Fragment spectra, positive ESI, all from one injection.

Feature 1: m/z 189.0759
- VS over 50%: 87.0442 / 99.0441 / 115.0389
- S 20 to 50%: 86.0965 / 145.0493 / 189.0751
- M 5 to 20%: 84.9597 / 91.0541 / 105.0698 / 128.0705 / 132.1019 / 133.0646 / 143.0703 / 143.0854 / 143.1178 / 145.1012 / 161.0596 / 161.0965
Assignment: Small ions: 143.0703 C7H11O3+, 128.0705 C6H10NO2+, 115.0389 C5H7O3+, 99.0441 C5H7O2+, 87.0442 C4H7O2+. No confident formula. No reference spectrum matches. RT 35 s.

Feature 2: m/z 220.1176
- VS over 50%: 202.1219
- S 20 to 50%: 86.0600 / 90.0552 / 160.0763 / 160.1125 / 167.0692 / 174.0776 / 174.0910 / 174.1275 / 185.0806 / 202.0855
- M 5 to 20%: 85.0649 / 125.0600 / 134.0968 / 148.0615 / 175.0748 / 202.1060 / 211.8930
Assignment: Ion formula C9H18NO5+; adduct and structure open. A better scan would help confirm this. RT 40 s.

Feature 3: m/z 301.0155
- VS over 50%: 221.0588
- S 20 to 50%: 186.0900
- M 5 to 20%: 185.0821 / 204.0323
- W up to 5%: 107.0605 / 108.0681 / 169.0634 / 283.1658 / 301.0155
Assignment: Losses from the precursor: SO3 to 221.0588. Candidate ion formulas, none certain: C10H10ClN4O3S+ (92% of fragment height). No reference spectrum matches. RT 40 s.

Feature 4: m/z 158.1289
- VS over 50%: 112.0867 [C5H10N3+ loss of C2H6O] / 125.0025
- S 20 to 50%: 97.0076 / 98.0681 / 99.0803 [C6H11O+ loss of CH5N3] / 106.9920 / 112.0756 [C6H10NO+ loss of CH6N2] / 158.1289 [precursor]
- M 5 to 20%: 78.9973 / 84.0445 [C4H6NO+ loss of C3H10N2] / 84.0809 [C5H10N+ loss of C2H6N2O] / 97.0647 [C6H9O+ loss of CH7N3] / 98.0601 [C5H8NO+ loss of C2H8N2] / 128.0705 / 140.0787
- W up to 5%: 130.0867 / 140.0696 / 140.1073
Assignment: Ion formula probably C7H16N3O+. Confidence 0.75. RT 42 s.

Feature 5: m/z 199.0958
- VS over 50%: 95.0491 [C6H7O+ loss of C4H8O3] / 140.0467 [C7H8O3+•]
- S 20 to 50%: 109.0648 [C7H9O+ loss of C3H6O3] / 111.0804 [C7H11O+ loss of C3H4O3] / 135.0804 / 139.0753 [C8H11O2+ loss of C2H4O2] / 181.0853 [C10H13O3+ loss of H2O] / 199.0939
- M 5 to 20%: 93.0699 [C7H9+ loss of C3H6O4] / 97.0647 [C6H9O+ loss of C4H6O3] / 99.0804 [C6H11O+ loss of C4H4O3] / 107.0854 [C8H11+ loss of C2H4O4] / 121.0645 [C8H9O+ loss of C2H6O3] / 123.0441 [C7H7O2+ loss of C3H8O2] / 153.0923 / 155.0702 [C8H11O3+ loss of C2H4O] / 163.0752 [C10H11O2+ loss of 2 H2O] / 171.0764
Assignment: Ion formula probably C10H15O4+. A better scan would help confirm this. Confidence 0.86. RT 45 s.

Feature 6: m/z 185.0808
- VS over 50%: 121.0648 [C8H9O+ loss of CH2O2 + H2O] / 125.0597 [C7H9O2+ loss of C2H4O2] / 126.0913 / 139.0754 [C8H11O2+ loss of CH2O2] / 141.0222 / 159.0329
- S 20 to 50%: 79.0544 [C6H7+ loss of C3H6O4] / 85.0286 [C4H5O2+ loss of C5H8O2] / 93.0698 [C7H9+ loss of C2H4O4] / 95.0491 [C6H7O+ loss of C3H6O3] / 97.0648 [C6H9O+ loss of C3H4O3] / 111.0441 [C6H7O2+ loss of C3H6O2] / 111.0805 [C7H11O+ loss of C2H2O3] / 139.0026 / 149.0598 [C9H9O2+ loss of 2 H2O] / 153.0546 [C8H9O3+ loss of CH4O] / 167.0702 [C9H11O3+ loss of H2O] / 185.0807 [precursor]
Assignment: Ion formula C9H13O4+; adduct and structure open. Confidence 0.94. RT 45 s.

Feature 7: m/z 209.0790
- VS over 50%: 167.0703 [C9H11O3+ loss of H3NaO]
- S 20 to 50%: 149.0600 [C9H9O2+ loss of H5NaO2] / 181.0855 / 193.0129
- M 5 to 20%: 93.0698 [C7H9+ loss of C2H5NaO4] / 95.0493 [C6H7O+ loss of C3H7NaO3] / 99.0441 [C5H7O2+ loss of C4H7NaO2] / 105.0700 [C8H9+ loss of CH5NaO4] / 109.0647 [C7H9O+ loss of C2H5NaO3] / 121.0650 [C8H9O+ loss of CH5NaO3] / 123.0805 [C8H11O+ loss of CH3NaO3] / 135.0802 / 137.0595 [C8H9O2+ loss of CH5NaO2] / 147.0803 / 151.0753 [C9H11O2+ loss of H3NaO2] / 165.0544 / 165.0906 / 193.0845
Assignment: Ion formula probably C9H14NaO4+. This ion alone may not settle the call. Confidence 0.74. RT 45 s.

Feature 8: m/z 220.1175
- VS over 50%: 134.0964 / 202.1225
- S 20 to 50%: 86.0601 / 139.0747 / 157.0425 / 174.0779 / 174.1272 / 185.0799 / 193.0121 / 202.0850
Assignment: Ion formula probably C9H18NO5+. A better scan would help confirm this. RT 46 s.

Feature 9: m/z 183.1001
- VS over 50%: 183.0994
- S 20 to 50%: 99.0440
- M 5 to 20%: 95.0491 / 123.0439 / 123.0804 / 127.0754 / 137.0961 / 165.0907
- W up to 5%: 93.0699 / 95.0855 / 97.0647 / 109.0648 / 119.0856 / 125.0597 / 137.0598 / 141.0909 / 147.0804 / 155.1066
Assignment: Losses from the precursor: H2O to 165.0907. Small ions: 155.1066 C9H15O2+, 141.0909 C8H13O2+, 137.0961 C9H13O+, 127.0754 C7H11O2+, 125.0597 C7H9O2+, 123.0804 C8H11O+, 123.0439 C7H7O2+, 119.0856 C9H11+, 109.0648 C7H9O+, 99.0440 C5H7O2+, 97.0647 C6H9O+, 95.0855 C7H11+, 95.0491 C6H7O+, 93.0699 C7H9+. No confident formula. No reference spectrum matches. RT 48 s.

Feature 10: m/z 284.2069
- VS over 50%: 89.0598 [C4H9O2+ loss of C8H21NO4] / 133.0860 [C6H13O3+ loss of C6H17NO3] / 239.1488 [C10H23O6+ loss of C2H7N]
- M 5 to 20%: 103.0391 [C4H7O3+ loss of C8H23NO3] / 177.1124 / 239.1252
- W up to 5%: 96.9408 / 100.0444 / 103.0753 / 151.0962 [C6H15O4+ loss of C6H15NO2]
Assignment: Tentatively 3,6,9,12,15-Pentaoxaheptadecan-1-ol, CCOCCOCCOCCOCCOCCO (C12H26O6, [M+NH4]+). Confidence 0.54. RT 51 s.
Possible structures for C12H26O6 [M+NH4]+ (probability): 0.54 3,6,9,12,15-Pentaoxaheptadecan-1-ol, CCOCCOCCOCCOCCOCCO; 0.46 none of these

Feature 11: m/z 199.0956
- VS over 50%: 95.0491 [C6H7O+ loss of C4H8O3] / 140.0467 [C7H8O3+•]
- S 20 to 50%: 153.0915 [C9H13O2+ loss of CH2O2]
- M 5 to 20%: 93.0698 [C7H9+ loss of C3H6O4] / 99.0805 [C6H11O+ loss of C4H4O3] / 107.0855 [C8H11+ loss of C2H4O4] / 109.0648 [C7H9O+ loss of C3H6O3] / 111.0804 [C7H11O+ loss of C3H4O3] / 114.0664 / 123.0439 [C7H7O2+ loss of C3H8O2] / 135.0804 / 139.0753 [C8H11O2+ loss of C2H4O2] / 155.0701 [C8H11O3+ loss of C2H4O] / 163.0751 [C10H11O2+ loss of 2 H2O] / 173.0486 / 181.0499 / 181.0847 / 199.0939
Assignment: Ion C10H15O4+, likely [M+H]+ of C10H14O4; structure open. A better scan would help confirm this. Confidence 0.78. RT 52 s.

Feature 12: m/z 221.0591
- VS over 50%: 186.0899 [C10H10N4+•] / 221.0590 [precursor]
- M 5 to 20%: 108.0681 [C6H8N2+•] / 185.0820 [C10H9N4+ loss of HCl]
- W up to 5%: 89.0597 / 105.0699 / 107.0603 / 109.0650 / 111.0438 / 119.0853 / 121.0646 / 133.0645 / 161.0592 / 161.0960 / 169.0630 / 175.0756 / 175.1116 / 179.0703
Assignment: Ion C10H10ClN4+, likely [M+H]+ of C10H9ClN4; structure open. A better scan would help confirm this. Confidence 0.72. RT 55 s.

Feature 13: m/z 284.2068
- VS over 50%: 89.0598 [C4H9O2+ loss of C8H21NO4] / 133.0859 [C6H13O3+ loss of C6H17NO3] / 239.1488 [C10H23O6+ loss of C2H7N]
- M 5 to 20%: 151.0962 [C6H15O4+ loss of C6H15NO2] / 177.1120
- W up to 5%: 87.0441 / 103.0393 / 109.0642 / 121.0885 / 195.1224
Assignment: Tentatively 3,6,9,12,15-Pentaoxaheptadecan-1-ol, CCOCCOCCOCCOCCOCCO (C12H26O6, [M+NH4]+). Confidence 0.55. RT 57 s.
Possible structures for C12H26O6 [M+NH4]+ (probability): 0.55 3,6,9,12,15-Pentaoxaheptadecan-1-ol, CCOCCOCCOCCOCCOCCO; 0.45 none of these

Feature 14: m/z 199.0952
- VS over 50%: 95.0491 [C6H7O+ loss of C4H8O3] / 140.0466 [C7H8O3+•]
- S 20 to 50%: 109.0647 [C7H9O+ loss of C3H6O3] / 111.0804 [C7H11O+ loss of C3H4O3] / 135.0803 / 153.0910 [C9H13O2+ loss of CH2O2] / 199.0943 [precursor]
- M 5 to 20%: 79.0544 [C6H7+ loss of C4H8O4] / 93.0700 [C7H9+ loss of C3H6O4] / 99.0438 [C5H7O2+ loss of C5H8O2] / 99.0805 [C6H11O+ loss of C4H4O3] / 107.0854 [C8H11+ loss of C2H4O4] / 114.0661 / 123.0440 [C7H7O2+ loss of C3H8O2] / 139.0751 [C8H11O2+ loss of C2H4O2] / 155.0703 [C8H11O3+ loss of C2H4O] / 163.0751 [C10H11O2+ loss of 2 H2O] / 181.0847
Assignment: Ion C10H15O4+, likely [M+H]+ of C10H14O4; structure open. A better scan would help confirm this. Confidence 0.72. RT 59 s.

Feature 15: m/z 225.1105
- VS over 50%: 225.1094 [precursor]
- M 5 to 20%: 93.0696 [C7H9+ loss of C3H9NaO4] / 95.0489 [C6H7O+ loss of C4H11NaO3] / 99.0439 [C5H7O2+ loss of C5H11NaO2] / 109.0649 [C7H9O+ loss of C3H9NaO3] / 111.0809 [C7H11O+ loss of C3H7NaO3] / 119.0851 [C9H11+ loss of CH7NaO4] / 123.0436 [C7H7O2+ loss of C3H11NaO2] / 137.0598 [C8H9O2+ loss of C2H9NaO2] / 139.0750 [C8H11O2+ loss of C2H7NaO2] / 165.0548 / 165.0910 [C10H13O2+ loss of H5NaO2] / 179.0697 / 179.1060 / 180.0417 / 193.0493 / 207.0649 / 207.0993 [C10H16NaO3+ loss of H2O]
Assignment: Ion formula probably C10H18NaO4+. A better scan would help confirm this. Confidence 0.76. RT 60 s.

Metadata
Species named by the depositors: Homo sapiens
Mass spectrometer: Q Exactive
Extract: ethanol
Material: surface swab
Setting: house
Project: Homechem LCMS data
MassIVE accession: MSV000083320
